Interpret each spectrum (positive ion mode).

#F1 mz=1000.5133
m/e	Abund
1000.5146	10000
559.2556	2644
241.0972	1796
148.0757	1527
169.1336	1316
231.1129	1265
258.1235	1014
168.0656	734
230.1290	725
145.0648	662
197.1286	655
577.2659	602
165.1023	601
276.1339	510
Low-mass fragments fit 168.0656 C8H10NO3+, 165.1023 C9H13N2O+. Observed at 3.8 min.

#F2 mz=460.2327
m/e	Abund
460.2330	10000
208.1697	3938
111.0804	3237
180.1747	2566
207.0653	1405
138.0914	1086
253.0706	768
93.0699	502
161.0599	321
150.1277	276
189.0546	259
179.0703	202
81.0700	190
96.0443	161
Tentative formulas, best first: C25H34NO7+ (score 0.80, explains 98%). Under C25H34NO7+: assigned ions: 253.0706 C12H13O6+, 208.1697 C13H22NO+, 207.0653 C11H11O4+, 189.0546 C11H9O3+, 180.1747 C12H22N+, 179.0703 C10H11O3+, 161.0599 C10H9O2+, 150.1277 C10H16N+, 111.0804 C7H11O+, 93.0699 C7H9+, 81.0700 C6H9+. Observed at 3.9 min.

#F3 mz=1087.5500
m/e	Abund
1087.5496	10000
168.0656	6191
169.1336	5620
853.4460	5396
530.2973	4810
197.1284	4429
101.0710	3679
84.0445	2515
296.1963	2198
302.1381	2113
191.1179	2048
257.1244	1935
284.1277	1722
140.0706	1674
Low-mass fragments fit 168.0656 C8H10NO3+, 101.0710 C4H9N2O+, 84.0445 C4H6NO+. Commonly read as 84.0445 (glutamate or glutamine fragment), though other structures fit. Observed at 3.9 min.

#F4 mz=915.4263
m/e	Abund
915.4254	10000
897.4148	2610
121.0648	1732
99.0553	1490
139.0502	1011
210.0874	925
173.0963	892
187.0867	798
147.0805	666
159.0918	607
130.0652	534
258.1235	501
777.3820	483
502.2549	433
C46H59N8O12+; most likely C46H58N8O12 as [M+H]+. No structure assigned. Observed at 4.1 min.
Peaks: 99.0553 = C4H7N2O+; 121.0648 = C8H9O+; 130.0652 = C9H8N+; 139.0502 = C6H7N2O2+; 147.0805 = C10H11O+; 159.0918 = C10H11N2+; 173.0963 = C12H13O+; 187.0867 = C11H11N2O+; 210.0874 = C9H12N3O3+; 258.1235 = C14H16N3O2+; 897.4148 = C46H57N8O11+ (H2O lost); 915.4254 = C46H59N8O12+ precursor

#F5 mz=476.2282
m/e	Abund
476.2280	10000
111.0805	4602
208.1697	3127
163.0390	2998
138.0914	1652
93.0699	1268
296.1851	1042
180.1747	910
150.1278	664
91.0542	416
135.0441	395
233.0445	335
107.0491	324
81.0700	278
Tentative formulas, best first: C25H34NO8+ (score 0.73, explains 97%). Under C25H34NO8+: peaks explained: 296.1851 C16H26NO4+, 233.0445 C12H9O5+, 208.1697 C13H22NO+, 180.1747 C12H22N+, 163.0390 C9H7O3+, 150.1278 C10H16N+, 135.0441 C8H7O2+, 111.0805 C7H11O+, 107.0491 C7H7O+, 93.0699 C7H9+, 91.0542 C7H7+, 81.0700 C6H9+. Observed at 4.2 min.

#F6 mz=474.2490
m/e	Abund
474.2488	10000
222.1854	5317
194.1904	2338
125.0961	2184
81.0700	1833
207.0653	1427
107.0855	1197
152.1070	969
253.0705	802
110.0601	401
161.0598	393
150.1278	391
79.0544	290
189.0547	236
C26H36NO7+; most likely C26H35NO7 as [M+H]+. No structure assigned. Observed at 4.2 min.
Peaks: 79.0544 = C6H7+; 81.0700 = C6H9+; 107.0855 = C8H11+; 110.0601 = C6H8NO+; 125.0961 = C8H13O+; 150.1278 = C10H16N+; 152.1070 = C9H14NO+; 161.0598 = C10H9O2+; 189.0547 = C11H9O3+; 194.1904 = C13H24N+; 207.0653 = C11H11O4+; 222.1854 = C14H24NO+; 253.0705 = C12H13O6+; 474.2488 = C26H36NO7+ precursor

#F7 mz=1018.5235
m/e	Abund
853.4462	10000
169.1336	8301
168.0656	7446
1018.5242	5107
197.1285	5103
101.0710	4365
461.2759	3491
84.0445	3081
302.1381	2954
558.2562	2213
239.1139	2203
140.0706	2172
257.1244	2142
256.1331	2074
Low-mass fragments fit 140.0706 C7H10NO2+, 101.0710 C4H9N2O+, 84.0445 C4H6NO+. Commonly read as 84.0445 (glutamate or glutamine fragment), though other structures fit. Observed at 4.4 min.

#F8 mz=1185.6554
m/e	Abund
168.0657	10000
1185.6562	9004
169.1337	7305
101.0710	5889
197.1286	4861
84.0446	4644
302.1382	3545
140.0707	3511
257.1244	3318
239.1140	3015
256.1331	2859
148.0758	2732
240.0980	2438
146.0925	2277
Low-mass fragments fit 169.1337 C9H17N2O+, 168.0657 C8H10NO3+, 146.0925 C5H12N3O2+, 140.0707 C7H10NO2+, 101.0710 C4H9N2O+, 84.0446 C4H6NO+. Commonly read as 84.0446 (glutamate or glutamine fragment), though other structures fit. Observed at 4.5 min.

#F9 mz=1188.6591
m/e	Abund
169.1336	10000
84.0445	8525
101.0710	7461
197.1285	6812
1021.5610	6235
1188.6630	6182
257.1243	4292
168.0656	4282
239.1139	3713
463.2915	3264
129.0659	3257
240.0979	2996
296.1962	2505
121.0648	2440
Low-mass fragments fit 129.0659 C5H9N2O2+, 121.0648 C8H9O+, 101.0710 C4H9N2O+, 84.0445 C4H6NO+. Commonly read as 84.0445 (glutamate or glutamine fragment), though other structures fit. Observed at 4.7 min.

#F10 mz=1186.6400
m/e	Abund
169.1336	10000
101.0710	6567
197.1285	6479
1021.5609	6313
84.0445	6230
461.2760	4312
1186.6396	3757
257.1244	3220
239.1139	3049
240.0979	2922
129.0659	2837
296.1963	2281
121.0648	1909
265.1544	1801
Low-mass fragments fit 129.0659 C5H9N2O2+, 101.0710 C4H9N2O+, 84.0445 C4H6NO+. Commonly read as 84.0445 (glutamate or glutamine fragment), though other structures fit. Observed at 4.7 min.

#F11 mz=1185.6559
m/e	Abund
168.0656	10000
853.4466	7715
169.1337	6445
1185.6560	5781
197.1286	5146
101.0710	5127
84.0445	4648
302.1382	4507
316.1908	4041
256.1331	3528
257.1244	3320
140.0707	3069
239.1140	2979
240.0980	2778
Low-mass fragments fit 169.1337 C9H17N2O+, 168.0656 C8H10NO3+, 140.0707 C7H10NO2+, 101.0710 C4H9N2O+, 84.0445 C4H6NO+. Commonly read as 84.0445 (glutamate or glutamine fragment), though other structures fit. Observed at 4.9 min.

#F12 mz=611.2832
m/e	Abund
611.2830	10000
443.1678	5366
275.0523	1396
C32H44NaO10+; most likely C32H44O10 as [M+Na]+. No structure assigned. This scan alone may not settle the call. Observed at 5.1 min.
Peaks: 275.0523 = C12H12NaO6+; 443.1678 = C22H28NaO8+ (C10H16O2 lost); 611.2830 = C32H44NaO10+ precursor

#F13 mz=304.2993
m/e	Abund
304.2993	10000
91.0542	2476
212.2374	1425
[M]+ of C21H38N: Benzododecinium, CCCCCCCCCCCC[N+](C)(C)Cc1ccccc1, or an isomer much like it. Class: Benzene and substituted derivatives. Observed at 5.1 min.
Peaks: 91.0542 = C7H7+; 212.2374 = C14H30N+ (C7H8 lost); 304.2993 = C21H38N+ precursor
Possible structures for C21H38N [M]+ (probability): 97% Benzododecinium, CCCCCCCCCCCC[N+](C)(C)Cc1ccccc1; 3% none of these

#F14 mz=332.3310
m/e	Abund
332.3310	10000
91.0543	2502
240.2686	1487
Tentatively Benzyl-dimethyl-tetradecylammonium, CCCCCCCCCCCCCC[N+](C)(C)Cc1ccccc1 or a related isomer (C23H42N, [M]+). Class: Benzene and substituted derivatives. Observed at 5.3 min.
Peaks: 91.0543 = C7H7+; 240.2686 = C16H34N+ (C7H8 lost); 332.3310 = C23H42N+ precursor
Possible structures (probability): 60% Benzyl-dimethyl-tetradecylammonium, CCCCCCCCCCCCCC[N+](C)(C)Cc1ccccc1 as [M]+; 4% Piptamine(antibiotic), CCCCCCCCCCCCCCCN(C)Cc1ccccc1 as [M+H]+; 3% N-benzyl-14-methylpentadecan-1-amine, CC(C)CCCCCCCCCCCCCNCc1ccccc1 as [M+H]+; 33% none of these

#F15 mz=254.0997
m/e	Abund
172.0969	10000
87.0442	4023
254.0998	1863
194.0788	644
[M+Na]+ of C10H17NO5; best candidate, uncertain: 2-[acetyl(2-acetyloxyethyl)amino]ethyl acetate, CC(=O)OCCN(CCOC(C)=O)C(C)=O. Class: Carboxylic acids and derivatives. Observed at 5.5 min.
Peaks: 87.0442 = C4H7O2+ (C6H10NNaO3 lost); 172.0969 = C8H14NO3+ (C2H3NaO2 lost); 194.0788 = C8H13NNaO3+ (C2H4O2 lost); 254.0998 = C10H17NNaO5+ precursor
Possible structures for C10H17NO5 [M+Na]+ (probability): 65% 2-[acetyl(2-acetyloxyethyl)amino]ethyl acetate, CC(=O)OCCN(CCOC(C)=O)C(C)=O; 35% none of these

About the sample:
Species: Methylobacter tundripaludum
MS platform: Q-Exactive
Preparation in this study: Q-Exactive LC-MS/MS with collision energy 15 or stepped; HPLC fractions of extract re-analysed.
Sample: method: stepped collision energy
Project: Methylobacter Natural Product Discovery
